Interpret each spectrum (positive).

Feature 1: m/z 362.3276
57.072 4
71.087 4
81.071 2
83.087 2
85.102 3
95.086 4
97.101 2
109.101 3
123.116 3
137.132 2
235.241 2
253.252 31 C17H33O+
271.263 8 C17H35O2+ loss of C3H9NO2
326.253 1
327.289 100 C20H39O3+ loss of H2O + NH3
345.300 57 C20H41O4+ loss of NH3
362.326 19 C20H44NO4+ precursor
Interpretation: Likely the lipid MG 17:0 (C20H40O4, [M+NH4]+). Retention 191 s.

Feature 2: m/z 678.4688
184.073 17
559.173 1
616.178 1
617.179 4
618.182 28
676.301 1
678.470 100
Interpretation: Best ion formula, uncertain: C35H69NO9P+. Retention 190 s.

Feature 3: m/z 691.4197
184.074 9
185.077 2
301.140 29 C16H22NaO4+
345.221 3
346.221 8
347.144 3
347.212 8
347.225 2
370.370 2
406.223 3
411.960 1
413.193 1
413.265 100 C24H38NaO4+
593.527 4
611.160 1
617.198 2
629.484 4
630.487 5
631.195 2
631.358 3
631.487 44
633.197 3
650.157 3
650.443 4
650.526 1
655.151 3
673.945 1
691.413 73 C40H60NaO8+ precursor
Interpretation: Best ion formula, uncertain: C40H60NaO8+. This scan alone may not settle the call. Retention 193 s.

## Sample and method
Sample origin: Mus musculus
Strain: C57BL/6
Treatment: high-fat diet, diet reversed to control
Material: plasma
Time: 24 weeks of age
Dataset: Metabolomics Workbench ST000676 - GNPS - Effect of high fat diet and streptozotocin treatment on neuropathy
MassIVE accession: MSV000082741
